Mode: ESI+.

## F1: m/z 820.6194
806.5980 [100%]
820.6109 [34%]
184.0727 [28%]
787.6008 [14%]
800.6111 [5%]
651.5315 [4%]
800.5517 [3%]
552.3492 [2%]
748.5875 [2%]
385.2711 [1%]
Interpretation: Tentative composition C48H87NO7P+. RT 410 s.

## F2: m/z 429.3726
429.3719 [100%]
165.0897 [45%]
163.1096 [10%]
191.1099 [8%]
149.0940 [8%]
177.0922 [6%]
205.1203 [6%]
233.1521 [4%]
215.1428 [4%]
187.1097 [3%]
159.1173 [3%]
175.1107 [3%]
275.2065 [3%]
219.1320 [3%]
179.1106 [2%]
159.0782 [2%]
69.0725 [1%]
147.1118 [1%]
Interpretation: Composition C29H49O2+; not identified further. This scan alone may not settle the call. RT 415 s.

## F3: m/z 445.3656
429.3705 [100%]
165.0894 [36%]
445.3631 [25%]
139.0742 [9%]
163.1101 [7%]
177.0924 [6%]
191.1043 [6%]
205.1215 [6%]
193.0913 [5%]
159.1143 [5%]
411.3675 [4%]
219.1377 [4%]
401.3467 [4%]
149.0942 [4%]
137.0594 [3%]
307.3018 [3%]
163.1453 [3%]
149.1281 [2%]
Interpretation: Composition C29H49O3+; not identified further. This scan alone may not settle the call. RT 416 s.

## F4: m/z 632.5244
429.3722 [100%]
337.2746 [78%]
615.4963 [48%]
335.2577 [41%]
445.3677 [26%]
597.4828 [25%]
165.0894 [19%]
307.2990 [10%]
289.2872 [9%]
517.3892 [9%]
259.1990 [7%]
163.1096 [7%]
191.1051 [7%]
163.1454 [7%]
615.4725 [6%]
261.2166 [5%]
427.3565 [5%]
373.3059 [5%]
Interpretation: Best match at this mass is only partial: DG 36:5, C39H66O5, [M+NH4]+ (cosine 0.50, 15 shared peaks). No formula scored well. RT 416 s.

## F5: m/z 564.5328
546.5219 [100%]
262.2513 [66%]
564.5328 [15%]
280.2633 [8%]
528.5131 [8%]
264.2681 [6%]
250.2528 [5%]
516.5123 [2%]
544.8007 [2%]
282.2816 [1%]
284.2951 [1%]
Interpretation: A weak lead: Cer 36:2;O2, C36H69NO3, [M+H]+. RT 418 s.

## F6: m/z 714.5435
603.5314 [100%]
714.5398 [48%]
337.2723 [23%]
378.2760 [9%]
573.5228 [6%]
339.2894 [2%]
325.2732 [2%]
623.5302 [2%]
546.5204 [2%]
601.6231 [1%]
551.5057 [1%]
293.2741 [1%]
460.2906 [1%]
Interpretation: Tentative composition C40H77NO7P+. This scan alone may not settle the call. RT 418 s.

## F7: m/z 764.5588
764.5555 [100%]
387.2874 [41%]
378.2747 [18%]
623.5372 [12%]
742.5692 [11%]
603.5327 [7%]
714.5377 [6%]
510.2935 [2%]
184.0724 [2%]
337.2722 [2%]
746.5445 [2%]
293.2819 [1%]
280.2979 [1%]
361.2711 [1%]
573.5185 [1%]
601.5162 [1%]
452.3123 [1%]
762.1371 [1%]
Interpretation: Composition C44H79NO7P+; not identified further. RT 419 s.

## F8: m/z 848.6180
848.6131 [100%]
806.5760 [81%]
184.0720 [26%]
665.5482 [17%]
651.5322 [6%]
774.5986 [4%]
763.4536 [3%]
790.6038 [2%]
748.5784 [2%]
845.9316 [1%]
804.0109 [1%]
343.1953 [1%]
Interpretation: Tentative composition C49H87NO8P+. This scan alone may not settle the call. RT 419 s.

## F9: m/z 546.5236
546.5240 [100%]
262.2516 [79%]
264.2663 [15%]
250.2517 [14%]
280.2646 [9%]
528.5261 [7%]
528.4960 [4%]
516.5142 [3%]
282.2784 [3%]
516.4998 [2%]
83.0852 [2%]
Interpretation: A weak lead: Cer 36:2;O2, C36H69NO3, [M+H-H2O]+. RT 420 s.

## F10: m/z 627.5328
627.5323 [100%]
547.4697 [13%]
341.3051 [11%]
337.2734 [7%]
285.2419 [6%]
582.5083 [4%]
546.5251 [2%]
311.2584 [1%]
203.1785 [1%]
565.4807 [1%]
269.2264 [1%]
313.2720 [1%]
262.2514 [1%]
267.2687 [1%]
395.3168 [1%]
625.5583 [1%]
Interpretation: Tentative composition C41H71O4+. RT 421 s.

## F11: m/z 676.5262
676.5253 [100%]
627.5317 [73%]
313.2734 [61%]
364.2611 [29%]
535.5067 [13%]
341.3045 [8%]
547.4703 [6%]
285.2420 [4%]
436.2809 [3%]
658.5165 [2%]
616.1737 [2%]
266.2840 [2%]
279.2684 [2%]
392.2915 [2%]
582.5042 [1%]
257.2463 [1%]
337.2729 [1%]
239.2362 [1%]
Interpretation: A weak lead: PE O-32:1, C37H74NO7P, [M+H]+. RT 421 s.

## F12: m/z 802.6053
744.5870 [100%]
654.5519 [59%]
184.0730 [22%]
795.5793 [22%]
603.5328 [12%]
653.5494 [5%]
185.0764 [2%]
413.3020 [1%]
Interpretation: Tentative composition C46H86NNaO6P+. Another ion of the same compound would help confirm this. RT 422 s.

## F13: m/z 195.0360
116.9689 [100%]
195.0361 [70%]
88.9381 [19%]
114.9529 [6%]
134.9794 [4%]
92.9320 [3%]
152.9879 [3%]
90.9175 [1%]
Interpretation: Reads as inorganic or metal-containing ion. RT 423 s.

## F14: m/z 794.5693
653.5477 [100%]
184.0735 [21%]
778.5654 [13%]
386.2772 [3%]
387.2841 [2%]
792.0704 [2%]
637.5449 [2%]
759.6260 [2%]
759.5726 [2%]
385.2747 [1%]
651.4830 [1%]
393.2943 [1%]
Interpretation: Tentative composition C45H81NO8P+. RT 424 s.

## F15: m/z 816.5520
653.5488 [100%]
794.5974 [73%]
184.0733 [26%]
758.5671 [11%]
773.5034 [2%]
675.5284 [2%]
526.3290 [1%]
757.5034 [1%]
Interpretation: Tentative composition C45H80NNaO8P+. RT 424 s.

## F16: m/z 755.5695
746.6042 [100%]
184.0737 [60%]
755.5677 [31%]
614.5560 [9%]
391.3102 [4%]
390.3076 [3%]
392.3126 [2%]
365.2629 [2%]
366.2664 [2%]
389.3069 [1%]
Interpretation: Tentative composition C42H80N2O7P+. This scan alone may not settle the call. Much of the strong signal is not assigned to this ion. RT 427 s.

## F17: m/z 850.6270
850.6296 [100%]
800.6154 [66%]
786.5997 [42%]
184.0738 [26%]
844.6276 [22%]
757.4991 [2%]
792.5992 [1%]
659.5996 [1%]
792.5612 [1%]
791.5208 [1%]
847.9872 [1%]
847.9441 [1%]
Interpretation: Tentative composition C49H89NO8P+. RT 430 s.

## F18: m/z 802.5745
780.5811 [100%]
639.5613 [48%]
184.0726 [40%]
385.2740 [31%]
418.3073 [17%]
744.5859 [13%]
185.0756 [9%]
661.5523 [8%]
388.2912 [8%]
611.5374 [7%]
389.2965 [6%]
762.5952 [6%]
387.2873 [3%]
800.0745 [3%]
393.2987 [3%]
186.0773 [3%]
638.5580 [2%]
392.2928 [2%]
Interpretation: Composition C47H81NO7P+; not identified further. Likely class: Glycerophospholipids. This scan alone may not settle the call. RT 434 s.

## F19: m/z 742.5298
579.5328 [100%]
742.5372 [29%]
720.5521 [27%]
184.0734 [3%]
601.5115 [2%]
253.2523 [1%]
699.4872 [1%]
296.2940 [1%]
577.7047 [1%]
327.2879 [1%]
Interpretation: Tentative composition C39H78NNaO8P+. Likely class: Glycerophospholipids. This scan alone may not settle the call. RT 439 s.

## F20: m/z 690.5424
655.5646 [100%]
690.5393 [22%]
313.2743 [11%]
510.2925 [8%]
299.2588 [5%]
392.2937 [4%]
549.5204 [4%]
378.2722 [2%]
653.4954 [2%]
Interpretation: Composition C38H77NO7P+; not identified further. Much of the strong signal is not assigned to this ion. RT 441 s.

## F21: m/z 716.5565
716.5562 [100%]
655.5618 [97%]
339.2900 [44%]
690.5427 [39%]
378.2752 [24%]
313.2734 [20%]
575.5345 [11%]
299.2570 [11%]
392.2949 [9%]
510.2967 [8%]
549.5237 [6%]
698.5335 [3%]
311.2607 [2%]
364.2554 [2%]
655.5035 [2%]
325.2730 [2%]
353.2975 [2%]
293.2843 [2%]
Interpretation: Composition C40H79NO7P+; not identified further. Likely class: Glycerophospholipids. RT 441 s.

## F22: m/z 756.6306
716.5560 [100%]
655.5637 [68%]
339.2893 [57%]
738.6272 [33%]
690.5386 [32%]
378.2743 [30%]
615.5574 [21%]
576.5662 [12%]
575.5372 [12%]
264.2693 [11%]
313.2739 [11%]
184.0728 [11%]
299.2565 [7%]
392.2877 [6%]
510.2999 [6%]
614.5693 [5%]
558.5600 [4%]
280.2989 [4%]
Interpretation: Tentative composition C44H86NO8+. Likely class: Sphingolipids. RT 441 s.

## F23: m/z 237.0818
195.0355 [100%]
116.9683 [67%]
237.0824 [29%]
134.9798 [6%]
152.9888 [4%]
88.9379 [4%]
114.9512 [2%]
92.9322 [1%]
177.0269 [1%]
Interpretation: Reads as calcium adduct ion (CaC8H21O3S+). RT 443 s.

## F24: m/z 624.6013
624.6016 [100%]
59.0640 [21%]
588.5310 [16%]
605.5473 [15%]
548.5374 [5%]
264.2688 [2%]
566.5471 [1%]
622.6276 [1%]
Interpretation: Reads as inorganic or metal-containing ion. RT 444 s.

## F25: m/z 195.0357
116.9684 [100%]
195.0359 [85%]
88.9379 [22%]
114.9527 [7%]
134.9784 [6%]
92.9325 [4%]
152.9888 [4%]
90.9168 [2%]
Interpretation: Reads as inorganic or metal-containing ion. RT 446 s.

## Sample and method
Organism or sample type: Rattus norvegicus
Preparation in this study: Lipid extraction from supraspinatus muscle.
Run details: material: supraspinatus muscle; time: 10 days after surgery; setting: left shoulder; health: rotator cuff tear
Study: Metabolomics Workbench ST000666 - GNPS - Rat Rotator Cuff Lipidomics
